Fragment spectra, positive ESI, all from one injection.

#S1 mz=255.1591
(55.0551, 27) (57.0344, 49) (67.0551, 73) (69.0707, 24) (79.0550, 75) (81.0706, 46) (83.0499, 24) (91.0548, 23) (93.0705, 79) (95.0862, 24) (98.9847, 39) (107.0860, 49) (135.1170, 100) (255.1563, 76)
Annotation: Low-mass fragments fit 135.1170 C10H15+, 107.0860 C8H11+, 95.0862 C7H11+, 93.0705 C7H9+, 91.0548 C7H7+. Possible markers: 91.0548 (benzyl or tropylium). Energy setting: 27.5.

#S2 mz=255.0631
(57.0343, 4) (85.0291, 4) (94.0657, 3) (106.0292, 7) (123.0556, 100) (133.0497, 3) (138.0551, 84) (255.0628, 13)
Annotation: Low-mass fragments fit 138.0551 C7H8NO2+, 123.0556 C6H7N2O+. Energy setting: 27.5.

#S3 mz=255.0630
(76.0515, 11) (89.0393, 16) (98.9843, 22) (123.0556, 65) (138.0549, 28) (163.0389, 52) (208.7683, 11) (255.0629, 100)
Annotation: Low-mass fragments fit 138.0549 C7H8NO2+, 123.0556 C6H7N2O+. Energy setting: 27.5.

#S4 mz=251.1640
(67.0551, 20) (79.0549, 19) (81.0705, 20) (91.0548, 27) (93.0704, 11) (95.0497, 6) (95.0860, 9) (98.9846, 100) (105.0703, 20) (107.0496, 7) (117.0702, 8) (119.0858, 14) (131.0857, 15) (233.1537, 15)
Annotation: Composition C15H23O3+; not identified further. (p = 1.00). Energy setting: 27.5.
Peaks:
  233.1537 = C15H21O2+ (H2O lost)
  131.0857 = C10H11+
  119.0858 = C9H11+
  117.0702 = C9H9+
  107.0496 = C7H7O+
  105.0703 = C8H9+
  95.0860 = C7H11+
  95.0497 = C6H7O+
  93.0704 = C7H9+
  91.0548 = C7H7+
  81.0705 = C6H9+
  79.0549 = C6H7+
  67.0551 = C5H7+

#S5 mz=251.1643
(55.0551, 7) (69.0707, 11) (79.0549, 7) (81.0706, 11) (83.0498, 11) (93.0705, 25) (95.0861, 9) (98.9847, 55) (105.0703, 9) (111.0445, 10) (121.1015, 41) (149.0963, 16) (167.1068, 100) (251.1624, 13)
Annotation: Ion C15H23O3+, likely [M+H]+ of C15H22O3; structure open. (p = 0.80). Energy setting: 27.5.
Peaks:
  251.1624 = C15H23O3+ (precursor)
  167.1068 = C10H15O2+ (C5H8O lost)
  149.0963 = C10H13O+
  121.1015 = C9H13+
  111.0445 = C6H7O2+
  105.0703 = C8H9+
  95.0861 = C7H11+
  93.0705 = C7H9+
  83.0498 = C5H7O+
  81.0706 = C6H9+
  79.0549 = C6H7+
  69.0707 = C5H9+
  55.0551 = C4H7+

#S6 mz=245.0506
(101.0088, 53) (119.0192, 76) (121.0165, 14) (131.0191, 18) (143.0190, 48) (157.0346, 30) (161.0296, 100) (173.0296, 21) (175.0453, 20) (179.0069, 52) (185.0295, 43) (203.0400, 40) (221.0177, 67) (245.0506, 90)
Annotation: Losses from the precursor: C2H2O to 203.0400, C2H4O2 to 185.0295. Energy setting: 27.5.

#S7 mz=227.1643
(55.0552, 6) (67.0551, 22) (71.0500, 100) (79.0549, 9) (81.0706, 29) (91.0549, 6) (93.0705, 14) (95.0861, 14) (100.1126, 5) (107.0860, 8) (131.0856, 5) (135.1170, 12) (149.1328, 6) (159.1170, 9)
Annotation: Tentatively the lipid FA 12:2;O methyl ester (C13H22O3, [M+H]+). (p = 0.59). Energy setting: 27.5.
Peaks:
  159.1170 = C12H15+ (CH8O3 lost)
  149.1328 = C11H17+ (C2H6O3 lost)
  135.1170 = C10H15+ (C3H8O3 lost)
  131.0856 = C10H11+ (C3H12O3 lost)
  107.0860 = C8H11+
  95.0861 = C7H11+
  93.0705 = C7H9+
  91.0549 = C7H7+
  81.0706 = C6H9+
  79.0549 = C6H7+
  71.0500 = C4H7O+
  67.0551 = C5H7+
  55.0552 = C4H7+

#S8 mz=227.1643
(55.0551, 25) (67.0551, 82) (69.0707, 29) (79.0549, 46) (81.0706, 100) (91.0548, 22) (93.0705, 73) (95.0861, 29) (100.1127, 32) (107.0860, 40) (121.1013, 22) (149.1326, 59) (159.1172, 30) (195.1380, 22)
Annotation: Ion C13H23O3+, likely [M+H]+ of C13H22O3; structure open. Class: Fatty Acyls. (p = 0.78). Energy setting: 27.5.
Peaks:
  195.1380 = C12H19O2+ (CH4O lost)
  159.1172 = C12H15+ (CH8O3 lost)
  149.1326 = C11H17+ (C2H6O3 lost)
  121.1013 = C9H13+
  107.0860 = C8H11+
  95.0861 = C7H11+
  93.0705 = C7H9+
  91.0548 = C7H7+
  81.0706 = C6H9+
  79.0549 = C6H7+
  69.0707 = C5H9+
  67.0551 = C5H7+
  55.0551 = C4H7+

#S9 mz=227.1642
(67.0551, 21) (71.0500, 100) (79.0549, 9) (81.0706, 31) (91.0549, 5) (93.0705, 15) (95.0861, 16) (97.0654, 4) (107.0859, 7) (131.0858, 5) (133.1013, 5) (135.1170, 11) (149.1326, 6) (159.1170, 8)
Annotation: Tentatively the lipid FA 12:2;O methyl ester (C13H22O3, [M+H]+). (p = 0.59). Energy setting: 27.5.
Peaks:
  159.1170 = C12H15+ (CH8O3 lost)
  149.1326 = C11H17+ (C2H6O3 lost)
  135.1170 = C10H15+ (C3H8O3 lost)
  133.1013 = C10H13+ (C3H10O3 lost)
  131.0858 = C10H11+ (C3H12O3 lost)
  107.0859 = C8H11+
  97.0654 = C6H9O+
  95.0861 = C7H11+
  93.0705 = C7H9+
  91.0549 = C7H7+
  81.0706 = C6H9+
  79.0549 = C6H7+
  71.0500 = C4H7O+
  67.0551 = C5H7+

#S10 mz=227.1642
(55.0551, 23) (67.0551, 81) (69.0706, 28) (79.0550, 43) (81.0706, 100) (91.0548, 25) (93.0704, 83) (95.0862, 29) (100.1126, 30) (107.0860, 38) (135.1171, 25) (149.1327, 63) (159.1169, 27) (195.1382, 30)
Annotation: Ion C13H23O3+, likely [M+H]+ of C13H22O3; structure open. (p = 0.77). Energy setting: 27.5.
Peaks:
  195.1382 = C12H19O2+ (CH4O lost)
  159.1169 = C12H15+ (CH8O3 lost)
  149.1327 = C11H17+ (C2H6O3 lost)
  135.1171 = C10H15+ (C3H8O3 lost)
  107.0860 = C8H11+
  95.0862 = C7H11+
  93.0704 = C7H9+
  91.0548 = C7H7+
  81.0706 = C6H9+
  79.0550 = C6H7+
  69.0706 = C5H9+
  67.0551 = C5H7+
  55.0551 = C4H7+

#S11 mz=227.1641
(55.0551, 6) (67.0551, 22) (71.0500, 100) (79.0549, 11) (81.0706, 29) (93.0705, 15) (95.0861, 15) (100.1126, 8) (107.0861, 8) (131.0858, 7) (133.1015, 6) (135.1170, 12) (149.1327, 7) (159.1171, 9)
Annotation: Tentatively the lipid FA 12:2;O methyl ester (C13H22O3, [M+H]+). (p = 0.59). Energy setting: 27.5.
Peaks:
  159.1171 = C12H15+ (CH8O3 lost)
  149.1327 = C11H17+ (C2H6O3 lost)
  135.1170 = C10H15+ (C3H8O3 lost)
  133.1015 = C10H13+ (C3H10O3 lost)
  131.0858 = C10H11+ (C3H12O3 lost)
  107.0861 = C8H11+
  95.0861 = C7H11+
  93.0705 = C7H9+
  81.0706 = C6H9+
  79.0549 = C6H7+
  71.0500 = C4H7O+
  67.0551 = C5H7+
  55.0551 = C4H7+

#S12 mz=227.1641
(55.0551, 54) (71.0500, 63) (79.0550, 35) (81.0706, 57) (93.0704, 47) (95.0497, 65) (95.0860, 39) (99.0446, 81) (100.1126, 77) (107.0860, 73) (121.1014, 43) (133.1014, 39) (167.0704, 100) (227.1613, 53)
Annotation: Low-mass fragments fit 121.1014 C9H13+, 107.0860 C8H11+, 99.0446 C5H7O2+, 95.0860 C7H11+, 95.0497 C6H7O+, 93.0704 C7H9+. Energy setting: 27.5.

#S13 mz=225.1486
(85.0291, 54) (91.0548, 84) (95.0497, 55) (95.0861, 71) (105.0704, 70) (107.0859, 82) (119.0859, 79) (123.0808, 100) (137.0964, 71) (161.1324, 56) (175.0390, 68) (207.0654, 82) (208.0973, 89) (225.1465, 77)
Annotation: Losses from the precursor: CH2O2 + H2O to 161.1324. Low-mass fragments fit 161.1324 C12H17+, 137.0964 C9H13O+, 123.0808 C8H11O+, 119.0859 C9H11+, 107.0859 C8H11+, 105.0704 C8H9+, 95.0861 C7H11+, 95.0497 C6H7O+, 91.0548 C7H7+, 85.0291 C4H5O2+. Possible markers: 91.0548 (benzyl or tropylium). Energy setting: 27.5.

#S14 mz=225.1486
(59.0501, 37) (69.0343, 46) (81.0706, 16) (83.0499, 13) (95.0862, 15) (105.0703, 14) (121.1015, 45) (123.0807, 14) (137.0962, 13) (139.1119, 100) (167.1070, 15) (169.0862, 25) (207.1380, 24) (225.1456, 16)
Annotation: Ion C13H21O3+, likely [M+H]+ of C13H20O3; structure open. (p = 0.84). Energy setting: 27.5.
Peaks:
  207.1380 = C13H19O2+ (H2O lost)
  169.0862 = C9H13O3+ (C4H8 lost)
  167.1070 = C10H15O2+ (C3H6O lost)
  139.1119 = C9H15O+ (C4H6O2 lost)
  137.0962 = C9H13O+ (C4H8O2 lost)
  123.0807 = C8H11O+
  121.1015 = C9H13+
  105.0703 = C8H9+
  95.0862 = C7H11+
  83.0499 = C5H7O+
  81.0706 = C6H9+
  69.0343 = C4H5O+
  59.0501 = C3H7O+

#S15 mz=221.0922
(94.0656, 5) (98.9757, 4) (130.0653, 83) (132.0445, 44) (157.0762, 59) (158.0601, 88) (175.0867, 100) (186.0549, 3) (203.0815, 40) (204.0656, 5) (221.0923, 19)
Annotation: Tentatively Oxindolylalanine, NC(CC1C(=O)Nc2ccccc21)C(=O)O (C11H12N2O3, [M+H]+). (p = 0.63). Energy setting: 27.5.
Chance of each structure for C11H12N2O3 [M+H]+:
  Oxindolylalanine, NC(CC1C(=O)Nc2ccccc21)C(=O)O 63%
  O=C(O)C1CC2c3ccccc3NOC2N1 4%
  2-(3-amino-2-oxo-3,4-dihydro-1H-quinolin-4-yl)acetic acid, NC1C(=O)Nc2ccccc2C1CC(=O)O 4%
  O=C(O)C1CC2(O)c3ccccc3NC2N1 3%
  something else 26%
Peaks:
  221.0923 = C11H13N2O3+ (precursor)
  204.0656 = C11H10NO3+ (NH3 lost)
  203.0815 = C11H11N2O2+ (H2O lost)
  175.0867 = C10H11N2O+ (CH2O2 lost)
  158.0601 = C10H8NO+ (CH5NO2 lost)
  157.0762 = C10H9N2+ (CH2O2 + H2O lost)
  132.0445 = C8H6NO+ (C3H7NO2 lost)
  130.0653 = C9H8N+ (C2H5NO3 lost)
  94.0656 = C6H8N+

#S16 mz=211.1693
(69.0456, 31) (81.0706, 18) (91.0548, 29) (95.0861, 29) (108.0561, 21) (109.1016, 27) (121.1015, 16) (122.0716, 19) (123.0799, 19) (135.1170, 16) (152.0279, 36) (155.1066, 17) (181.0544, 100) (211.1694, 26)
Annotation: Composition C13H23O2+; not identified further. (p = 0.99). Energy setting: 27.5.
Peaks:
  211.1694 = C13H23O2+ (precursor)
  155.1066 = C9H15O2+ (C4H8 lost)
  135.1170 = C10H15+ (C3H8O2 lost)
  123.0799 = C8H11O+ (C5H12O lost)
  121.1015 = C9H13+ (C4H10O2 lost)
  109.1016 = C8H13+
  95.0861 = C7H11+
  91.0548 = C7H7+
  81.0706 = C6H9+

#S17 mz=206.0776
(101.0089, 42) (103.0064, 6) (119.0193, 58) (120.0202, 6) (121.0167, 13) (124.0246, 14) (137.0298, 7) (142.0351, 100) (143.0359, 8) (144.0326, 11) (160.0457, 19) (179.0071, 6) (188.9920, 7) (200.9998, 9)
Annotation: Likely magnesium adduct ion: MgC8H12N3O2+. (p = 0.63). Energy setting: 27.5.

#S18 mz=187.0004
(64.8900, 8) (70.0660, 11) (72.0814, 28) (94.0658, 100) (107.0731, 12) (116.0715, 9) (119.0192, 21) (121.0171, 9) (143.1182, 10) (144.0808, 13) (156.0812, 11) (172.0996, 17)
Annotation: Unknown. Energy setting: 27.5.

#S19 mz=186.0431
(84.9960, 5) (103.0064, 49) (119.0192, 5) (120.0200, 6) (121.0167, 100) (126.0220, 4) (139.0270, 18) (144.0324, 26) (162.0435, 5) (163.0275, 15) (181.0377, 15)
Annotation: Ranked ion formulas (unconfirmed): C7H9ClN3O+ 0.20. Losses from the precursor: C2H2O to 144.0324. Energy setting: 27.5.

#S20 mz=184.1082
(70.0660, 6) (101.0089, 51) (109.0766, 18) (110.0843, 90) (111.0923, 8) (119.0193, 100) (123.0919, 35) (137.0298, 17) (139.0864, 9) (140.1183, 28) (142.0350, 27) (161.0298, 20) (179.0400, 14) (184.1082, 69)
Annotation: Best ion formula, uncertain: C8H14N3O2+. Energy setting: 27.5.

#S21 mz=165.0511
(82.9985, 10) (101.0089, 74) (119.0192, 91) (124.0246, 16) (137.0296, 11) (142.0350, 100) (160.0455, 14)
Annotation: Likely magnesium adduct ion: MgC6H9N2O2+. (p = 0.94). Energy setting: 27.5.

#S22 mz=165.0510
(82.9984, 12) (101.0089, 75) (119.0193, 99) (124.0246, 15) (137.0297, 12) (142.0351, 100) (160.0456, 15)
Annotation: Likely magnesium adduct ion: MgC6H9N2O2+. (p = 0.94). Energy setting: 27.5.

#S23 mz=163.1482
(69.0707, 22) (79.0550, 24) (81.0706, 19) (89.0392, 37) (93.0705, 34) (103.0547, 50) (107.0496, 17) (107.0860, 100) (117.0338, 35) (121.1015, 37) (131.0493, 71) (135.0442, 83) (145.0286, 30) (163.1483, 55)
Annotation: Composition C12H19+; not identified further. Energy setting: 27.5.

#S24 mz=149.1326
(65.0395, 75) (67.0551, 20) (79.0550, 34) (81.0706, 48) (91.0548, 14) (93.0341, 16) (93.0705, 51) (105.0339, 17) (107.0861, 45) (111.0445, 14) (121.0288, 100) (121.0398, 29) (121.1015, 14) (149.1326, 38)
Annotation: Composition C11H17+; not identified further. (p = 1.00). Energy setting: 27.5.
Peaks:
  149.1326 = C11H17+ (precursor)
  121.1015 = C9H13+ (C2H4 lost)
  107.0861 = C8H11+ (C3H6 lost)
  93.0705 = C7H9+ (C4H8 lost)
  91.0548 = C7H7+ (C4H10 lost)
  81.0706 = C6H9+ (C5H8 lost)
  79.0550 = C6H7+ (C5H10 lost)
  67.0551 = C5H7+ (C6H10 lost)
  65.0395 = C5H5+ (C6H12 lost)

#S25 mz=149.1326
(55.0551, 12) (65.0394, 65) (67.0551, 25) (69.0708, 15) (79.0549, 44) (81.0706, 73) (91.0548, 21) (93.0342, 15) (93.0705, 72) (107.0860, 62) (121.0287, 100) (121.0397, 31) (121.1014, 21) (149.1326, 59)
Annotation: Composition C11H17+; not identified further. (p = 1.00). Energy setting: 27.5.
Peaks:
  149.1326 = C11H17+ (precursor)
  121.1014 = C9H13+ (C2H4 lost)
  107.0860 = C8H11+ (C3H6 lost)
  93.0705 = C7H9+ (C4H8 lost)
  91.0548 = C7H7+ (C4H10 lost)
  81.0706 = C6H9+ (C5H8 lost)
  79.0549 = C6H7+ (C5H10 lost)
  69.0708 = C5H9+ (C6H8 lost)
  67.0551 = C5H7+ (C6H10 lost)
  65.0394 = C5H5+ (C6H12 lost)
  55.0551 = C4H7+ (C7H10 lost)

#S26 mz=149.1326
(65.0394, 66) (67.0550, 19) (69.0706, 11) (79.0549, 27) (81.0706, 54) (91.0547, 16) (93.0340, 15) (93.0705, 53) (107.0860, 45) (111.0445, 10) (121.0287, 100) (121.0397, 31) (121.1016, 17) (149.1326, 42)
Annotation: Composition C11H17+; not identified further. (p = 1.00). Energy setting: 27.5.
Peaks:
  149.1326 = C11H17+ (precursor)
  121.1016 = C9H13+ (C2H4 lost)
  107.0860 = C8H11+ (C3H6 lost)
  93.0705 = C7H9+ (C4H8 lost)
  91.0547 = C7H7+ (C4H10 lost)
  81.0706 = C6H9+ (C5H8 lost)
  79.0549 = C6H7+ (C5H10 lost)
  69.0706 = C5H9+ (C6H8 lost)
  67.0550 = C5H7+ (C6H10 lost)
  65.0394 = C5H5+ (C6H12 lost)

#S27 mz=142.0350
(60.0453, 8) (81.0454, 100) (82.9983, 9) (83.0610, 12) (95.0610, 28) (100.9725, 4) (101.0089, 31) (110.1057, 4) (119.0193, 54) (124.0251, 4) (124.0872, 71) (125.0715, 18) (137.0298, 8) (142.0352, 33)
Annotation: Unknown. Energy setting: 27.5.

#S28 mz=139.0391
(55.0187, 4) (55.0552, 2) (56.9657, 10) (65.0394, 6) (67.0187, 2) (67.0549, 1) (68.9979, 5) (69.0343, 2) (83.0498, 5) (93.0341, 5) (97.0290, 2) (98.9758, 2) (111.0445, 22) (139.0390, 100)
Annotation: Ion C7H7O3+, likely [M+H]+ of C7H6O3; structure open. (p = 0.78). Energy setting: 27.5.
Chance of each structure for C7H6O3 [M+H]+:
  O=c1ccc(O)ccc1O (in silico) 8%
  O=c1ccc(O)cc(O)c1 (in silico) 7%
  something else 85%
Peaks:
  139.0390 = C7H7O3+ (precursor)
  111.0445 = C6H7O2+ (CO lost)
  97.0290 = C5H5O2+ (C2H2O lost)
  93.0341 = C6H5O+ (CH2O2 lost)
  83.0498 = C5H7O+ (C2O2 lost)
  69.0343 = C4H5O+ (C3H2O2 lost)
  68.9979 = C3HO2+ (C4H6O lost)
  67.0549 = C5H7+ (C2O3 lost)
  67.0187 = C4H3O+ (C3H4O2 lost)
  65.0394 = C5H5+ (C2H2O3 lost)
  55.0552 = C4H7+ (C3O3 lost)
  55.0187 = C3H3O+ (C4H4O2 lost)

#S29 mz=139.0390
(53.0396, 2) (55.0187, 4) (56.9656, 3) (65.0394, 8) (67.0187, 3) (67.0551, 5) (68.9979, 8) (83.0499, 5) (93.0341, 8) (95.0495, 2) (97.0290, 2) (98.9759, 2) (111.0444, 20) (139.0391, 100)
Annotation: Ion C7H7O3+, likely [M+H]+ of C7H6O3; structure open. (p = 0.86). Energy setting: 27.5.
Chance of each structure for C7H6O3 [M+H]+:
  3,6-dihydroxycyclohepta-2,4,6-trien-1-one, O=c1cc(O)ccc(O)c1 14%
  6-methyl-4-oxopyran-2-carbaldehyde, Cc1cc(=O)cc(C=O)o1 10%
  2-ethenyl-3-hydroxypyran-4-one, C=Cc1occc(=O)c1O 6%
  3-ethenyl-4-hydroxypyran-2-one, C=Cc1c(O)ccoc1=O 4%
  something else 66%
Peaks:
  139.0391 = C7H7O3+ (precursor)
  111.0444 = C6H7O2+ (CO lost)
  97.0290 = C5H5O2+ (C2H2O lost)
  95.0495 = C6H7O+ (CO2 lost)
  93.0341 = C6H5O+ (CH2O2 lost)
  83.0499 = C5H7O+ (C2O2 lost)
  68.9979 = C3HO2+ (C4H6O lost)
  67.0551 = C5H7+ (C2O3 lost)
  67.0187 = C4H3O+ (C3H4O2 lost)
  65.0394 = C5H5+ (C2H2O3 lost)
  55.0187 = C3H3O+ (C4H4O2 lost)
  53.0396 = C4H5+ (C3H2O3 lost)

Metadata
Study organism: Coffea arabica
Mass spectrometer: Q Exactive
Title: Reference metabolome of Coffea arabica, several tissues, redundant spectra removed
